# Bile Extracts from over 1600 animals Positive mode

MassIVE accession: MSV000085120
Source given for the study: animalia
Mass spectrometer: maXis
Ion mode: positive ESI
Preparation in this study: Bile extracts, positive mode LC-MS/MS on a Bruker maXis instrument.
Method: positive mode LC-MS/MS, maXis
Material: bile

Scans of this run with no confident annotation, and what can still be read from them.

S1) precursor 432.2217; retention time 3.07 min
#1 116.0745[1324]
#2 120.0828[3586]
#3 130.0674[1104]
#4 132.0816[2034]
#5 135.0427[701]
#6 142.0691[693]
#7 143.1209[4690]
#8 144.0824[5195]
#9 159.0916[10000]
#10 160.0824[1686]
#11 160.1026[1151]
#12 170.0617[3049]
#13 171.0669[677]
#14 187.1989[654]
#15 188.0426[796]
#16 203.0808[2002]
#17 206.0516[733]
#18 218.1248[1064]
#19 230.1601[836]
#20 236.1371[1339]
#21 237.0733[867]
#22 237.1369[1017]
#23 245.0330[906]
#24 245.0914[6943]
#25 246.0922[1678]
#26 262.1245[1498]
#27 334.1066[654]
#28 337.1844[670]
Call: Small ions: 144.0824 C10H10N+, 132.0816 C9H10N+.

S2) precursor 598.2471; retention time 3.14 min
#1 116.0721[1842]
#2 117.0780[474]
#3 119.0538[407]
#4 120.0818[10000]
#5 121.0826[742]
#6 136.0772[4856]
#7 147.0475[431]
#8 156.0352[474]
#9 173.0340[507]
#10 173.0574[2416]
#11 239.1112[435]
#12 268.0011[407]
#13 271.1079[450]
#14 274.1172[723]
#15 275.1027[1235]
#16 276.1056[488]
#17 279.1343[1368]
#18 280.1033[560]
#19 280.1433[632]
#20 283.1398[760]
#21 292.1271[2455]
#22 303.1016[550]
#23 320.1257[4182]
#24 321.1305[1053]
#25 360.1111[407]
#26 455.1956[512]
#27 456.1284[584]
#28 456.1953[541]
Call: Small ions: 120.0818 C8H10N+, 116.0721 C5H10NO2+. Often a marker: 120.0818 (phenylalanine immonium); isomers are possible.

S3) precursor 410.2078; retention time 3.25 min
#1 103.0558[1127] [C8H7+]
#2 109.0677[415]
#3 110.0779[452]
#4 116.0735[3059]
#5 120.0821[10000] [C8H10N+]
#6 121.0855[508]
#7 122.0622[421] [C7H8NO+]
#8 136.0750[644] [C8H10NO+]
#9 150.0576[501]
#10 156.0748[545]
#11 168.0747[508]
#12 173.0652[471]
#13 185.0984[421] [C13H13O+]
#14 192.0656[477] [C10H10NO3+]
#15 195.1142[892] [C10H15N2O2+]
#16 203.0345[489] [C11H7O4+]
#17 209.0907[656]
#18 220.1088[724] [C11H14N3O2+]
#19 225.0617[539]
#20 234.0510[421] [C10H8N3O4+]
#21 251.1303[452] [C14H19O4+]
#22 258.0754[464] [C14H12NO4+]
#23 263.1440[935] [C19H19O+]
#24 267.1470[2267]
#25 320.1591[495] [C16H22N3O4+]
#26 339.2185[446]
Call: Tentative composition C23H28N3O4+.
Structure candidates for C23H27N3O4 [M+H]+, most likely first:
  Phe-Phe-Pro, NC(Cc1ccccc1)C(=O)NC(Cc1ccccc1)C(=O)N1CCCC1C(=O)O (0.23)
  something else (0.77)

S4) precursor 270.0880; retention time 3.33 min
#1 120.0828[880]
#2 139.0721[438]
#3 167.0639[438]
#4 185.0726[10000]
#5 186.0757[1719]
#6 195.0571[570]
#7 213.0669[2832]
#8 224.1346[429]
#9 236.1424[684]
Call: Formula candidates: C12H17NO4P+ (64% of fragment height). Top candidate: [M+H]+ of C12H16NO4P. If C12H17NO4P+: fragment formulas: 213.0669 C10H14O3P+, 120.0828 C8H10N+.

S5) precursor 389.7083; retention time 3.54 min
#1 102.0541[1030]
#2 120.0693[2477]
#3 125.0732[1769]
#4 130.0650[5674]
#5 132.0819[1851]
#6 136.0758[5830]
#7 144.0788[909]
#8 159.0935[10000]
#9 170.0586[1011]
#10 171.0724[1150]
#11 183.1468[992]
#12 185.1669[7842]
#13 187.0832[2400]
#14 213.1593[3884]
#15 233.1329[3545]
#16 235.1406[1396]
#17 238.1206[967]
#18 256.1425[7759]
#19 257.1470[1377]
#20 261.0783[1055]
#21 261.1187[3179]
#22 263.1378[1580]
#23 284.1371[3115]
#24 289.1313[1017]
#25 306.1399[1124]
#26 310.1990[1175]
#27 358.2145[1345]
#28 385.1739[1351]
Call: Small ions: 132.0819 C9H10N+, 125.0732 C6H9N2O+, 102.0541 C4H8NO2+.

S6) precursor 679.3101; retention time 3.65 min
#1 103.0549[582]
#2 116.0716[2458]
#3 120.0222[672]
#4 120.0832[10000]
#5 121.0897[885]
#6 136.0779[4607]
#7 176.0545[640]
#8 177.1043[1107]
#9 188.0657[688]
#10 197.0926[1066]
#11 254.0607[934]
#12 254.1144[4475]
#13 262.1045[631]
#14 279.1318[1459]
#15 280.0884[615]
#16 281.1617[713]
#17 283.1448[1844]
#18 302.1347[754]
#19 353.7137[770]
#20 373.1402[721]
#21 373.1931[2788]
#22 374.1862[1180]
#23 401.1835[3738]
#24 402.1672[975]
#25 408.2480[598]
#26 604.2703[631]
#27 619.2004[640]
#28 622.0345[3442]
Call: Small ions: 116.0716 C5H10NO2+, 103.0549 C8H7+.

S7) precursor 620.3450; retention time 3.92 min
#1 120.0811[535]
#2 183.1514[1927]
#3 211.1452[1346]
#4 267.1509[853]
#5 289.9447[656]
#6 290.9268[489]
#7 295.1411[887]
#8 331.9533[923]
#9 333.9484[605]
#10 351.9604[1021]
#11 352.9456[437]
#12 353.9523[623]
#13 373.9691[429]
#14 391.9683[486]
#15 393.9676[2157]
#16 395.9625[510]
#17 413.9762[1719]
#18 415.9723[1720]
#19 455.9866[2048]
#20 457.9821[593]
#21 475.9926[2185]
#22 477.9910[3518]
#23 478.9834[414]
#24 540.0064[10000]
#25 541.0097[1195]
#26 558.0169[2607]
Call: Tentative composition C30H53NO10P+. What was isolated is the M+2 isotope of that ion.

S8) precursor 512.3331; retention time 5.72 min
#1 121.1069[196]
#2 125.0981[107] [C8H13O+]
#3 140.0689[116] [C5H11NNaO2+]
#4 158.0958[96]
#5 172.1320[138]
#6 184.0771[140] [C12H10NO+]
#7 193.1614[100] [C13H21O+]
#8 200.1742[92]
#9 206.9753[98]
#10 220.0902[92]
#11 254.1153[96] [C14H17NNaO2+]
#12 264.7959[100]
#13 280.1872[96] [C14H27NNaO3+]
#14 436.3250[100]
#15 445.3069[109]
#16 455.0006[101]
#17 457.3545[103]
#18 490.2957[200]
#19 494.2477[140]
#20 494.3281[746] [C29H45NNaO4+]
#21 495.3157[330] [C29H44NaO5+]
#22 496.3398[146]
#23 510.2437[120]
#24 510.3932[149]
#25 510.4238[237]
#26 512.3348[10000] [C29H47NNaO5+ precursor]
Call: Tentative composition C29H47NNaO5+. Another ion of the same compound would help confirm this.

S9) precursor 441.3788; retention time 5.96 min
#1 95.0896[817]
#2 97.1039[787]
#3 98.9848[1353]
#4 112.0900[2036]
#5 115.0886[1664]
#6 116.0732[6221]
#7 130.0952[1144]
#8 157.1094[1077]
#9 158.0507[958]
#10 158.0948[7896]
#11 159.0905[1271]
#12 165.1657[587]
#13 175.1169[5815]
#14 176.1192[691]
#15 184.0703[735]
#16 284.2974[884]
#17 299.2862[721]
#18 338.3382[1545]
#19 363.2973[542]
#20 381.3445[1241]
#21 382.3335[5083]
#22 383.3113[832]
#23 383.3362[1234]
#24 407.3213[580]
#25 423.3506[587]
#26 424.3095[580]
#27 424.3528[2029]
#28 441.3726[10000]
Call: Small ions: 165.1657 C12H21+, 115.0886 C5H11N2O+.

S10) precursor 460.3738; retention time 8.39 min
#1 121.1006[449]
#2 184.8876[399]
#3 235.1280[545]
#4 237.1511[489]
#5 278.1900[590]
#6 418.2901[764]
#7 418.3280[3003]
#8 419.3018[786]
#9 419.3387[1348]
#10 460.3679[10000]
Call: Neutral losses: C3H6 to 418.3280. Formula candidates: C24H50N3O5+ (61% of fragment height).

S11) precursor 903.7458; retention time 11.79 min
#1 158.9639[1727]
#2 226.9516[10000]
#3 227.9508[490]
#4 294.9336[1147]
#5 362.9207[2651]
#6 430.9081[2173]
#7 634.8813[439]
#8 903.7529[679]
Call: Tentative composition C57H100NaO6+. Another ion of the same compound would help confirm this. Much of the strong signal is not assigned to this ion.
